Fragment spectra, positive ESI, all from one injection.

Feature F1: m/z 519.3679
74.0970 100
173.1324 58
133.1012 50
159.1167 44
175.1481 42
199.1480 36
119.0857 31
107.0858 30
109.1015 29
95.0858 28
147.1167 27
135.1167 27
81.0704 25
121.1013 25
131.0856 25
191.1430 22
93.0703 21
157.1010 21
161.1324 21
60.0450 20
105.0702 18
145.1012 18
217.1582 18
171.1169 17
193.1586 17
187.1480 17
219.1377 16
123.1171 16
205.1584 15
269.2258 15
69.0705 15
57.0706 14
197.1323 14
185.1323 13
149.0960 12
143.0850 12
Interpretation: Peaks explained: 199.1480 C15H19+, 175.1481 C13H19+, 119.0857 C9H11+, 109.1015 C8H13+, 107.0858 C8H11+, 95.0858 C7H11+. C31H51O6+; most likely C31H50O6 as [M+H]+. No structure assigned. (p = 0.88). It comes off at 501 s.

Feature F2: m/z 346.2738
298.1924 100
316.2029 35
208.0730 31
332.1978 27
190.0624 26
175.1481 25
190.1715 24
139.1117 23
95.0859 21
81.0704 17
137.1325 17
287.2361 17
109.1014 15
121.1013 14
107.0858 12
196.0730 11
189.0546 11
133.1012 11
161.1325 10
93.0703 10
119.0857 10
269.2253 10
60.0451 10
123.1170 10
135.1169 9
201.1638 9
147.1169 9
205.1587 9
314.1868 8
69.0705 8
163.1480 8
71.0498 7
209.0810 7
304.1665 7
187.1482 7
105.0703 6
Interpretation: Fragments: 175.1481 C13H19+, 139.1117 C9H15O+, 95.0859 C7H11+, 81.0704 C6H9+. Best ion formula, uncertain: C22H36NO2+. Much of the strong signal is not assigned to this ion. It comes off at 500 s.

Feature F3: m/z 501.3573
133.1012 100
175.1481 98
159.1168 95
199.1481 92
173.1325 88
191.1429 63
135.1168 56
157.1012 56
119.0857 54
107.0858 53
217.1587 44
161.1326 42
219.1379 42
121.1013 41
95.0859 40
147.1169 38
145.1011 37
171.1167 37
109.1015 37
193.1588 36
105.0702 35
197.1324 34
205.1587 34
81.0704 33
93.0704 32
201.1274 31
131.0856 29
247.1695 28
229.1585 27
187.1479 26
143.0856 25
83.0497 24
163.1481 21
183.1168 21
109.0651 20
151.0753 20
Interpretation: Fragment formulas: 217.1587 C15H21O+, 199.1481 C15H19+, 191.1429 C13H19O+, 175.1481 C13H19+, 119.0857 C9H11+, 107.0858 C8H11+. C31H49O5+; most likely C31H48O5 as [M+H]+. No structure assigned. Likely class: Prenol lipids. (p = 0.83). It comes off at 499 s.

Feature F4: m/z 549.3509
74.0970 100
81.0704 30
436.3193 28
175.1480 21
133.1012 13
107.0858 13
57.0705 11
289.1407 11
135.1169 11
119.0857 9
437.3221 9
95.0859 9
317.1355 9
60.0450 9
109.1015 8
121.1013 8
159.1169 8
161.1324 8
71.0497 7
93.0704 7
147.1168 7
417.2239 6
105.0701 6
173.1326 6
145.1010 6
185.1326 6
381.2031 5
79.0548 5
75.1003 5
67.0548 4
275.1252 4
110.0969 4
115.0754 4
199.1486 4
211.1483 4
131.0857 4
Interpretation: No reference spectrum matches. No confident formula. By mass alone: 107.0858 C8H11+, 81.0704 C6H9+, 74.0970 C4H12N+. It comes off at 503 s.

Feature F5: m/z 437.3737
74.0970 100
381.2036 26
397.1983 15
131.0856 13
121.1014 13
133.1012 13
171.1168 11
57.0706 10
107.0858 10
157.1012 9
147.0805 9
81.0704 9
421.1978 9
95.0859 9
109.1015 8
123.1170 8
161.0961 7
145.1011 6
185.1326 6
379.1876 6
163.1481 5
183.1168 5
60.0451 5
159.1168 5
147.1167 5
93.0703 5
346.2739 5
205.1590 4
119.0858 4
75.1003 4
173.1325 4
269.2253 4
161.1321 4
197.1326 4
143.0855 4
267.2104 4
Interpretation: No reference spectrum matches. No confident formula. By mass alone: 107.0858 C8H11+, 95.0859 C7H11+, 81.0704 C6H9+. It comes off at 492 s.

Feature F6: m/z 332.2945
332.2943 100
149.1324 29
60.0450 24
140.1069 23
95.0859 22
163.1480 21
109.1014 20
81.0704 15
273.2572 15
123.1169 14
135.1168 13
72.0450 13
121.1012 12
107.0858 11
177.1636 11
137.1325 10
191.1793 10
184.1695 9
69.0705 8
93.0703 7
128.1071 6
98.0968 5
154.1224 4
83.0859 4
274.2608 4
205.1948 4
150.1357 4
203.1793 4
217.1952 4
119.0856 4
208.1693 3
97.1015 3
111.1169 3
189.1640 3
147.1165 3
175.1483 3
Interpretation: Main product ions: 163.1480 C12H19+, 140.1069 C8H14NO+, 95.0859 C7H11+, 60.0450 C2H6NO+. C22H38NO+; most likely C22H37NO as [M+H]+. No structure assigned. (p = 0.74). It comes off at 490 s.
Candidates for C22H37NO [M+H]+, with the chance of each: CC(=O)NCC=C(C)CCC=C(C)CCC=C(C)CCC=C(C)C, p=0.11; other, p=0.89

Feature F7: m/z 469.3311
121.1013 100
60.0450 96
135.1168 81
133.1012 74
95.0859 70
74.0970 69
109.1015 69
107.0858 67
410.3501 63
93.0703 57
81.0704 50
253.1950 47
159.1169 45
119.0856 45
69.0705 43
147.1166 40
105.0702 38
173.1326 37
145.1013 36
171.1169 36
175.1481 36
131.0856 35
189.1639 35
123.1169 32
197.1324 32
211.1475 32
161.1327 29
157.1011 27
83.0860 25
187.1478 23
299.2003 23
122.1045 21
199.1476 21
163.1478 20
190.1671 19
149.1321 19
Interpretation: Peaks explained: 109.1015 C8H13+, 107.0858 C8H11+, 95.0859 C7H11+. C30H45O4+; most likely C30H44O4 as [M+H]+. No structure assigned. (p = 0.84). It comes off at 502 s.
Candidates for C30H44O4 [M+H]+, with the chance of each: CC1(C)CCC23CCC4(C)C5(C)CCC6C(C)(CCC(O)C6(C)C)C5=CC(=O)C4(OC2=O)C3C1, p=0.06; CC1(C)CC2=C3C=CC4C5(C)CCC(O)C(C)(C)C5CCC4(C)C3(C)CC(O)C23CC1OC3=O, p=0.04; Liquidambaric lactone, CC1(C)CCC23CCC4(C)C5(C)CCC6C(C)(C)C(=O)CCC6(C)C5C5OC5C4(OC2=O)C3C1, p=0.03; other, p=0.87

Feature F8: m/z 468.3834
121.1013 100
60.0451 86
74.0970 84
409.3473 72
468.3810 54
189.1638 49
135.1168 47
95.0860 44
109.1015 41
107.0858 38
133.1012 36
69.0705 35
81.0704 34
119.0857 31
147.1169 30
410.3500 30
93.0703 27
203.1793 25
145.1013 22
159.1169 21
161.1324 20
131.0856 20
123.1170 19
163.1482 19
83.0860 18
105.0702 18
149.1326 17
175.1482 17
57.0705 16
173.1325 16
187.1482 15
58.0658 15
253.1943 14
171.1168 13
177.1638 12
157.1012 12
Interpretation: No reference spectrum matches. No confident formula. By mass alone: 109.1015 C8H13+, 107.0858 C8H11+, 95.0860 C7H11+. It comes off at 504 s.

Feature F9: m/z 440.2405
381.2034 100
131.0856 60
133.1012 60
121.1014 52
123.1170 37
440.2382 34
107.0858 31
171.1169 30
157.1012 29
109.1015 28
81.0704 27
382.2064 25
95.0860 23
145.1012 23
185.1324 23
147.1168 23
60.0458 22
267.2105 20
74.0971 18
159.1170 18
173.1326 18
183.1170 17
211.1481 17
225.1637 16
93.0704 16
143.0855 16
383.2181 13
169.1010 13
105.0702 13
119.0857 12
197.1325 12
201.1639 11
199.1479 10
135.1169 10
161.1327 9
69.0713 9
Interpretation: Best ion formula, uncertain: C24H35NNaO5+. Another ion of the same compound would help confirm this. (p = 0.70). It comes off at 493 s.

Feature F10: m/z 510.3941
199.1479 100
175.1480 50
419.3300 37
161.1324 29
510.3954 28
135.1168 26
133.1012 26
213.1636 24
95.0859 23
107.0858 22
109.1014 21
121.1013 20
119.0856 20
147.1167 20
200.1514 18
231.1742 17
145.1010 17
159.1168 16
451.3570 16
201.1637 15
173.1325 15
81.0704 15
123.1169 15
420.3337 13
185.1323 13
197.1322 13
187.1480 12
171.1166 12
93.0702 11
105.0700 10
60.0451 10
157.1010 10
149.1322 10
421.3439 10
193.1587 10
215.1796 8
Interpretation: Best ion formula, uncertain: C33H52NO3+. Another ion of the same compound would help confirm this. (p = 0.81). It comes off at 503 s.

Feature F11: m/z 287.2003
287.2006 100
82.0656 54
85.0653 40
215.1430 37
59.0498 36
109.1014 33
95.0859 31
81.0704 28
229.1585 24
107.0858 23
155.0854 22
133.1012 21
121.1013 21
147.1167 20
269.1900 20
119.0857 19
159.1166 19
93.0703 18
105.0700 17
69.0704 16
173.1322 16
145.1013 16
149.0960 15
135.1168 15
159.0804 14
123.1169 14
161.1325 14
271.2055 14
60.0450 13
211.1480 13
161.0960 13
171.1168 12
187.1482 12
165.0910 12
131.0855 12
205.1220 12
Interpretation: The ion is C19H27O2+. (p = 1.00). It comes off at 502 s.

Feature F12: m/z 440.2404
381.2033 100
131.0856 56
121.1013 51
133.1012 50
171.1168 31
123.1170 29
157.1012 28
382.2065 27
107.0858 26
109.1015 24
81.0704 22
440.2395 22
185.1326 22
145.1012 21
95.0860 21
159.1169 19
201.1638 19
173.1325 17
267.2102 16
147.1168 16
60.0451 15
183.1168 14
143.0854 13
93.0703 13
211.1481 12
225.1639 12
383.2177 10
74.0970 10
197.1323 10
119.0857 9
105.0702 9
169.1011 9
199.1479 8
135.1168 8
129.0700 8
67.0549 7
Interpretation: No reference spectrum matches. Formula candidates: C19H39NO8P+ (88% of fragment height). By mass alone: 109.1015 C8H13+, 107.0858 C8H11+, 81.0704 C6H9+. It comes off at 488 s.

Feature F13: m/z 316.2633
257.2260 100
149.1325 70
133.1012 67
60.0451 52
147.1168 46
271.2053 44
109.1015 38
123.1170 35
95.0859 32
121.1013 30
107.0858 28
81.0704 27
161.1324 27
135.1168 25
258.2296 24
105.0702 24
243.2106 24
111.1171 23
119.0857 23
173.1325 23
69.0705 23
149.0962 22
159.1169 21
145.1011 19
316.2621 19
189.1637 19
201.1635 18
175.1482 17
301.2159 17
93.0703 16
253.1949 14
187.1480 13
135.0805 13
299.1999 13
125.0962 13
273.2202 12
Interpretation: Fragments: 271.2053 C19H27O+, 257.2260 C19H29+, 60.0451 C2H6NO+. C21H34NO+; most likely C21H33NO as [M+H]+. No structure assigned. (p = 0.80). It comes off at 492 s.

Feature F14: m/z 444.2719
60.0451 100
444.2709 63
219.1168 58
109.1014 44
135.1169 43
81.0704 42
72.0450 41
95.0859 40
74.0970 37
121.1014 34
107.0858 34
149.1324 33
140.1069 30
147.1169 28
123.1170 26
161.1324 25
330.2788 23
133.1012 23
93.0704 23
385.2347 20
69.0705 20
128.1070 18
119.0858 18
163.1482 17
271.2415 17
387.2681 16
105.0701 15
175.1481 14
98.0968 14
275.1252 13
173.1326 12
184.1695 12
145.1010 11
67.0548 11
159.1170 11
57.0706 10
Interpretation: Best ion formula, uncertain: C24H39NNaO5+. Another ion of the same compound would help confirm this. (p = 0.81). It comes off at 490 s.

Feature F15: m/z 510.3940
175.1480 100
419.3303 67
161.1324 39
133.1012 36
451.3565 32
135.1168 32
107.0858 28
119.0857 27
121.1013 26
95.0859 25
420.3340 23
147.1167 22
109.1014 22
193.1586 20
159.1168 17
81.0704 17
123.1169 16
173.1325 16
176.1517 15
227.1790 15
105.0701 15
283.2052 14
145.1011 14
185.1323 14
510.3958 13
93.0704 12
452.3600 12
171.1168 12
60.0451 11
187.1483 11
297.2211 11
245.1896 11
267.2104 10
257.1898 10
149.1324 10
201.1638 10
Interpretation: Best ion formula, uncertain: C33H52NO3+. Another ion of the same compound would help confirm this. (p = 0.87). It comes off at 492 s.

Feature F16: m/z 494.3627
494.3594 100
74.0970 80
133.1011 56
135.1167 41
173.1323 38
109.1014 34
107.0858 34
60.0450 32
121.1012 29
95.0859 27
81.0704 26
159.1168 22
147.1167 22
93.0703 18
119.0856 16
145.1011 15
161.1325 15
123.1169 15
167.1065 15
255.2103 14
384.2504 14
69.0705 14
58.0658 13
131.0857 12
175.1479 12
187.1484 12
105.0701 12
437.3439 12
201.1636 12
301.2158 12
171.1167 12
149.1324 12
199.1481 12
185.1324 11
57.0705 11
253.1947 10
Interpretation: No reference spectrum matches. Formula candidates: C32H48NO3+ (91% of fragment height). If C32H48NO3+: peaks explained: 109.1014 C8H13+, 107.0858 C8H11+, 74.0970 C4H12N+. It comes off at 504 s.

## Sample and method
Source given for the study: environmental samples
Acquired on: Q Exactive HF
Preparation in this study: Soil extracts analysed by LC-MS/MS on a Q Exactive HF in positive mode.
Method: positive mode LC-MS/MS, Q Exactive HF
Material: forest soil
Setting: forest
Data set: Tuebingen Forest Soil Meta-Metabolome
